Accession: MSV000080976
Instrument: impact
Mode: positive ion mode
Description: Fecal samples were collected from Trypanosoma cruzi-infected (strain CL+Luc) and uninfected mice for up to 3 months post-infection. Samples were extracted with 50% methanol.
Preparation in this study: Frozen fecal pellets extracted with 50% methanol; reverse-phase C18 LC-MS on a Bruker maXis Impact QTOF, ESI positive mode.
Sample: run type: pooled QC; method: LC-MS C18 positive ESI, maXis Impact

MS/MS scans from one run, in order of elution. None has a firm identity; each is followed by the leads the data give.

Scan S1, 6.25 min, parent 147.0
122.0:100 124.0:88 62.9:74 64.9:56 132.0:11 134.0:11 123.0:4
Reads as inorganic or metal-containing ion. A better scan would help confirm this.

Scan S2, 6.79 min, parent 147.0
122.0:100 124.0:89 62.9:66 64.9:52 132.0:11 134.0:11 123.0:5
Reads as inorganic or metal-containing ion. A better scan would help confirm this.

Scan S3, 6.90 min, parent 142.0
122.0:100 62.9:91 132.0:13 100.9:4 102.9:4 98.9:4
Reads as inorganic or metal-containing ion. A better scan would help confirm this.

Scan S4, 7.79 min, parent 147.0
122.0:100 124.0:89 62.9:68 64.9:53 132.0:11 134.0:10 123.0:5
Reads as inorganic or metal-containing ion. A better scan would help confirm this.

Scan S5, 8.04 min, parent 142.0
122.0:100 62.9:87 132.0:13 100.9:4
Reads as inorganic or metal-containing ion. A better scan would help confirm this.

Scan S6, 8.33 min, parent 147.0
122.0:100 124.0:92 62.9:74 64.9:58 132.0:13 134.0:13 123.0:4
Reads as inorganic or metal-containing ion. A better scan would help confirm this.

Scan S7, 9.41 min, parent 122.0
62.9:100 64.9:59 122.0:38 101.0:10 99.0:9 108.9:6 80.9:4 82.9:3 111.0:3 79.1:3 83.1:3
Reads as inorganic or metal-containing ion. A better scan would help confirm this.

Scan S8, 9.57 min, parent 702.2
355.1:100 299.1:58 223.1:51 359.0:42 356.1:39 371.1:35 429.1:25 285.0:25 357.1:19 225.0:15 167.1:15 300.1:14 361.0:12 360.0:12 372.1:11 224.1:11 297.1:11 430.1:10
Reads as siloxane background ion. A better scan would help confirm this.

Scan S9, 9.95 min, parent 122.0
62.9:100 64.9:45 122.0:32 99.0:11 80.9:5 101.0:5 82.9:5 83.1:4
Reads as inorganic or metal-containing ion. A better scan would help confirm this.

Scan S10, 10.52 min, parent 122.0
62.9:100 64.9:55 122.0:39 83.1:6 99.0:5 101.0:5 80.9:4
Reads as inorganic or metal-containing ion. A better scan would help confirm this.

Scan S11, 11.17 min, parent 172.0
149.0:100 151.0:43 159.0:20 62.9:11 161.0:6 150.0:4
Reads as inorganic or metal-containing ion. A better scan would help confirm this.

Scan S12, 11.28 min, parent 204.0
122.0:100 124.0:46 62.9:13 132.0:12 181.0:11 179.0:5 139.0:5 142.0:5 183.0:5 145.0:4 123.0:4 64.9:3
Reads as inorganic or metal-containing ion. A better scan would help confirm this.

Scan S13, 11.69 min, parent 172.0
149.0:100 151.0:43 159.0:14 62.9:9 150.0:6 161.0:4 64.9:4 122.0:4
Reads as inorganic or metal-containing ion. A better scan would help confirm this.

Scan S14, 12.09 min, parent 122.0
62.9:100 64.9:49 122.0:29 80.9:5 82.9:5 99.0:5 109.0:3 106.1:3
Reads as inorganic or metal-containing ion. A better scan would help confirm this.

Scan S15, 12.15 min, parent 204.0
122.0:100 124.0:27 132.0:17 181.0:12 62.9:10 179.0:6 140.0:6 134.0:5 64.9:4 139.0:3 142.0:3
Reads as inorganic or metal-containing ion. A better scan would help confirm this.
